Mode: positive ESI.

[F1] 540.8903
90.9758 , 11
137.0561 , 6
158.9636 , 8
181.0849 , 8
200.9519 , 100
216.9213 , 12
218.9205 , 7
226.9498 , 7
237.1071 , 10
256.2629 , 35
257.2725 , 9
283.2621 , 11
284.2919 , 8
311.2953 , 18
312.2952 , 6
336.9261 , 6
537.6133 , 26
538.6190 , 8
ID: Likely inorganic or metal-containing ion. This scan alone may not settle the call. Estimated probability 0.78. RT 722 s.

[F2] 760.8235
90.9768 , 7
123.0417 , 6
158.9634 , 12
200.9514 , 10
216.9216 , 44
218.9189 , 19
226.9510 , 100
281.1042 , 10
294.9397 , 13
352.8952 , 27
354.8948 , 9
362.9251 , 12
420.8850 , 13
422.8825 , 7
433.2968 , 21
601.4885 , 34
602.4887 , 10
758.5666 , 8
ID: Reads as salt cluster ion (C10H10O20ClNa12+). This scan alone may not settle the call. Estimated probability 0.73. RT 723 s.

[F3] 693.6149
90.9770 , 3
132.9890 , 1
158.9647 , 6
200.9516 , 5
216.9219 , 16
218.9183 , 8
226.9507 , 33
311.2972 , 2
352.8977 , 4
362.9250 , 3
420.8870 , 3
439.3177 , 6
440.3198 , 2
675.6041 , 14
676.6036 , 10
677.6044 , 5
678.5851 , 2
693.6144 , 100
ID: Likely inorganic or metal-containing ion. Estimated probability 0.80. RT 724 s.

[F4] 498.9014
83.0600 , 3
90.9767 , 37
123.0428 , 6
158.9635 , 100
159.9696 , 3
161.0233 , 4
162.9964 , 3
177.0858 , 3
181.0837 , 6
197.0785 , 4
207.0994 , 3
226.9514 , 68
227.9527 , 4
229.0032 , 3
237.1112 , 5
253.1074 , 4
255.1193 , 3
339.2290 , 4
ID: Reads as salt cluster ion (C7H7O14Na8+). Estimated probability 0.64. RT 724 s.

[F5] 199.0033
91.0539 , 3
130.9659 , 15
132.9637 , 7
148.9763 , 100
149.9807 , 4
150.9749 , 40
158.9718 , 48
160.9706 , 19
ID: Likely inorganic or metal-containing ion. Estimated probability 0.80. RT 727 s.

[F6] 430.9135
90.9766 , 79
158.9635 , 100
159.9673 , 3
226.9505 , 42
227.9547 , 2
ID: Reads as salt cluster ion (C6H6O12Na7+). Estimated probability 0.84. RT 729 s.

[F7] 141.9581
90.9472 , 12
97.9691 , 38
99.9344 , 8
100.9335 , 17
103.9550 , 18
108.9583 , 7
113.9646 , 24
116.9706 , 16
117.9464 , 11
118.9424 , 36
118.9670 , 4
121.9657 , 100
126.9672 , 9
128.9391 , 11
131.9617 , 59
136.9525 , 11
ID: Likely inorganic or metal-containing ion. Estimated probability 0.80. RT 730 s.

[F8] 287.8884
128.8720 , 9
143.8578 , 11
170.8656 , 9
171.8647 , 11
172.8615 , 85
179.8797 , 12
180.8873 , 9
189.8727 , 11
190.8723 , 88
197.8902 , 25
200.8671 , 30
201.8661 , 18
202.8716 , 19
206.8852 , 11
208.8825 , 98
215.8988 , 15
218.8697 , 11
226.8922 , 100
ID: Likely inorganic or metal-containing ion. Estimated probability 0.80. RT 734 s.

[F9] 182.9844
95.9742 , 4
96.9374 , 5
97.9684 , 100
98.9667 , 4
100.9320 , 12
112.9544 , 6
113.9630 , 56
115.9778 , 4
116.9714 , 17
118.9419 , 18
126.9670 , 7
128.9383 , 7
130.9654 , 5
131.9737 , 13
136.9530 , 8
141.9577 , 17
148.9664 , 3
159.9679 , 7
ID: Likely inorganic or metal-containing ion. Estimated probability 0.80. RT 734 s.

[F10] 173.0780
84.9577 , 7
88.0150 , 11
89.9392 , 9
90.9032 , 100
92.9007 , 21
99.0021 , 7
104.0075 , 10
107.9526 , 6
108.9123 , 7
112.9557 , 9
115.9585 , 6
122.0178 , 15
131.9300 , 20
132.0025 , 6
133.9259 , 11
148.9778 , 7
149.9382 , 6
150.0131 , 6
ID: Likely inorganic or metal-containing ion. Estimated probability 0.80. RT 743 s.

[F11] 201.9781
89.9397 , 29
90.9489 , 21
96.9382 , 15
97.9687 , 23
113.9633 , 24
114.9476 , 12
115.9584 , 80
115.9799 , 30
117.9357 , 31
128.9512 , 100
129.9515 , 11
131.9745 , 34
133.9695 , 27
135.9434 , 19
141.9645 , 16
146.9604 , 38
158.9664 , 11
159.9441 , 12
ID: Likely inorganic or metal-containing ion. Estimated probability 0.80. RT 751 s.

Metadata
Mass spectrometer: maXis
Sample: run type: blank; method: C18 reverse phase, ESI positive, maXis II
Study: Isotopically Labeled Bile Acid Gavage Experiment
Keywords: bile acids, stable isotope labeling
